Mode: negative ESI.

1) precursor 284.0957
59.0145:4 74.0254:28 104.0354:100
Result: Ion C9H18NO9-, likely [M-H]- of C9H19NO9; structure open. Likely class: Carboxylic acids and derivatives. Confidence 0.84. The spectrum may be mixed. RT = 6.4 min CE 30.
Chance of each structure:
NC(CO)C(=O)OC(O)C(O)C(O)C(O)C(O)CO as [M-H]- (in silico) (0.16)
NC(CO)C(=O)OCC(O)C(O)C(O)CO as [M+HCOO]- (0.07)
other (0.77)
Fragment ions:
59.0145 = C2H3O2-
74.0254 = C2H4NO2-
104.0354 = C3H6NO3- loss of C6H12O6

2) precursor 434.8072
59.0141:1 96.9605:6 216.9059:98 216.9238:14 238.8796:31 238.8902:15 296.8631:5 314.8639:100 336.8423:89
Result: Likely inorganic or metal-containing ion. Confidence 0.80. RT = 6.8 min CE 30.

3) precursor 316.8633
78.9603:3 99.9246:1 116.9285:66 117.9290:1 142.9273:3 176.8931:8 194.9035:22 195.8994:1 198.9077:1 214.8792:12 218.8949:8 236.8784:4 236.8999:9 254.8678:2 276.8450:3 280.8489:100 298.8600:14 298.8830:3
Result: Likely inorganic or metal-containing ion. A better scan would help confirm this. Confidence 0.77. RT = 6.9 min CE 30.

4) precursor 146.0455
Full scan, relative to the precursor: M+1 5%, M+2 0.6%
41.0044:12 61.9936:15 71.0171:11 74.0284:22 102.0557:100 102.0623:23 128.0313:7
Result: [M-H]- of C5H9NO4, probably glutamic acid, NC(CCC(=O)O)C(=O)O. Likely class: Carboxylic acids and derivatives. A better scan would help confirm this. Confidence 0.84. RT = 6.4 min CE 30.
Chance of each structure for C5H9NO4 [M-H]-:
glutamic acid, NC(CCC(=O)O)C(=O)O (0.84)
other (0.16)
Fragment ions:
41.0044 = C2HO- loss of C3H7NO3
102.0557 = C4H8NO2- loss of CO2

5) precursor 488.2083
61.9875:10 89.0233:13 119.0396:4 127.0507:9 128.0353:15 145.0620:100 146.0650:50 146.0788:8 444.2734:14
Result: Low-mass fragments fit 128.0353 C5H6NO3-, 89.0233 C3H5O3-. RT = 6.3 min CE 30.

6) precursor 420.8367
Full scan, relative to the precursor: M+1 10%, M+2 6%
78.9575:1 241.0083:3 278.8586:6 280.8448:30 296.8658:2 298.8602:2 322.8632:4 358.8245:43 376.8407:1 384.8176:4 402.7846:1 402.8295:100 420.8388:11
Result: Likely inorganic or metal-containing ion. Confidence 0.80. RT = 6.9 min CE 30.

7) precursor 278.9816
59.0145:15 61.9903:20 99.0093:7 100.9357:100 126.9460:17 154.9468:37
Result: Likely inorganic or metal-containing ion. Confidence 0.80. RT = 6.4 min CE 30.

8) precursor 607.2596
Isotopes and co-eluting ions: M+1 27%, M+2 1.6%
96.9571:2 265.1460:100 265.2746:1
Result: Tentative composition C27H43O15-. Confidence 0.51. RT = 6.4 min CE 30.
Fragment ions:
265.1460 = C15H21O4-

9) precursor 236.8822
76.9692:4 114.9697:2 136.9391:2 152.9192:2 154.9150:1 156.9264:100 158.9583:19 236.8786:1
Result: Tentative composition CHO8S3-. This ion alone may not settle the call. Confidence 0.69. RT = 6.9 min CE 30.
Fragment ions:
156.9264 = CHO5S2- loss of SO3

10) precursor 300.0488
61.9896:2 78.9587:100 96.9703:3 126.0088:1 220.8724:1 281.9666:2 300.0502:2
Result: [M-H]- of C8H16NO9P; probably N-Acetyl-glucosamine 1-phosphate, CC(=O)NC1C(OP(=O)(O)O)OC(CO)C(O)C1O or a near isomer. Confidence 0.79. RT = 7.1 min CE 30.
Chance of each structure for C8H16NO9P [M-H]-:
N-Acetyl-glucosamine 1-phosphate, CC(=O)NC1C(OP(=O)(O)O)OC(CO)C(O)C1O (0.21)
CC(=O)C1(OP(=O)(O)O)OC(CO)C(O)C(O)C1N (0.04)
CC(=O)NC1C(O)C(CO)OC(OP(=O)(O)O)C1O (0.03)
other (0.72)
Fragment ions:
78.9587 = O3P-
300.0502 = precursor

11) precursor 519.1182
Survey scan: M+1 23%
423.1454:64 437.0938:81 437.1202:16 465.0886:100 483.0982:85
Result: Neutral losses: 2 H2O to 483.0982, 3 H2O to 465.0886. Tentative formulas, best first: C21H29O11P2-, score 0.57. If right, neutral C21H30O11P2, [M-H]-. If C21H29O11P2-: assigned ions: 483.0982 C21H25O9P2-, 465.0886 C21H23O8P2-, 437.0938 C20H23O7P2-. RT = 7.0 min CE 30.

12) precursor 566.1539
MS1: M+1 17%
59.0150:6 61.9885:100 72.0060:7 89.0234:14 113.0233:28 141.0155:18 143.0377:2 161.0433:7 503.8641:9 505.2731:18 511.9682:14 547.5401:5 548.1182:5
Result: Low-mass fragments fit 89.0234 C3H5O3-, 59.0150 C2H3O2-. RT = 6.8 min CE 30.

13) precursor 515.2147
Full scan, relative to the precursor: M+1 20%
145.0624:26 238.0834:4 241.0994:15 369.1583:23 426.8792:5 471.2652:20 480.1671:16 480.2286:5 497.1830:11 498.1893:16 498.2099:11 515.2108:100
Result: Neutral losses: NH3 to 498.1893, C6H10O4 to 369.1583. RT = 6.7 min CE 30.

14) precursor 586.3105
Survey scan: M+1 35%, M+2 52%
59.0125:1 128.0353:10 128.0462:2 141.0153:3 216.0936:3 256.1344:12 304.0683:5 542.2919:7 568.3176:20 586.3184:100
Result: Low-mass fragments fit 128.0353 C5H6NO3-, 59.0125 C2H3O2-. RT = 7.1 min CE 30.

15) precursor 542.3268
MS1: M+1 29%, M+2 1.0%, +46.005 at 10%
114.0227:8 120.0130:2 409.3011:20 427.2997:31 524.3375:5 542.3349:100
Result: Tentative formulas, best first: C28H49NO7P-, score 0.12. RT = 6.4 min CE 30.

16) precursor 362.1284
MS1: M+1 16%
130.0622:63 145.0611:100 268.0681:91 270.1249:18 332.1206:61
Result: Neutral losses: CH2O to 332.1206. RT = 6.3 min CE 30.

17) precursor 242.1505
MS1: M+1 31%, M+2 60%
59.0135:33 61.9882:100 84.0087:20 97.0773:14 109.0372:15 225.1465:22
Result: Low-mass fragments fit 97.0773 C5H9N2-, 84.0087 C3H2NO2-, 59.0135 C2H3O2-. RT = 7.0 min CE 30.

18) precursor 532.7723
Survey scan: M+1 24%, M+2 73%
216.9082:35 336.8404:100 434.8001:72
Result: Likely inorganic or metal-containing ion. Confidence 0.80. RT = 6.8 min CE 30.

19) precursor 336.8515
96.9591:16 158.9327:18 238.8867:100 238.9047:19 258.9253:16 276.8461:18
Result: Likely inorganic or metal-containing ion. A better scan would help confirm this. Confidence 0.78. RT = 6.9 min CE 30.

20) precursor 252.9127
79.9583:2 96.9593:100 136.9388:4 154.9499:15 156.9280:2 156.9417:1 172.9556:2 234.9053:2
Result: Likely inorganic or metal-containing ion. Confidence 0.80. RT = 6.9 min CE 30.

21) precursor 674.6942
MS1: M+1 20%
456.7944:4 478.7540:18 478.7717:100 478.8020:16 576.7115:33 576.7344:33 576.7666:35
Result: Likely inorganic or metal-containing ion. Confidence 0.80. RT = 6.8 min CE 30.

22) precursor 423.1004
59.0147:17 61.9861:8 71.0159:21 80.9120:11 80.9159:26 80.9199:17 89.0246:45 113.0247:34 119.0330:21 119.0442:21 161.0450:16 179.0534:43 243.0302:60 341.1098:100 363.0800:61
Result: Neutral losses: C2H4O2 to 363.0800. Low-mass fragments fit 113.0247 C5H5O3-, 59.0147 C2H3O2-. RT = 6.4 min CE 30.

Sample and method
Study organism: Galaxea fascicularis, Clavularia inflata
Instrument: ABI Sciex 6600 TripleTOF
Preparation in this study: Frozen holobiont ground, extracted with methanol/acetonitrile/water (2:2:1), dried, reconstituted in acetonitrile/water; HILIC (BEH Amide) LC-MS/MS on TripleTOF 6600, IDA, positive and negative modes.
Material: whole coral holobiont
Treatment: heat stress (33 °C)
Time: 72 h
Method: HILIC, negative mode
Run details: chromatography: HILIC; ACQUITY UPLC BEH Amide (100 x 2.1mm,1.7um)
Data set: Lineage-Specific Thermal Tolerance Mechanisms in Stony and Soft Corals: Insights from Photophysiology and Metabolomics
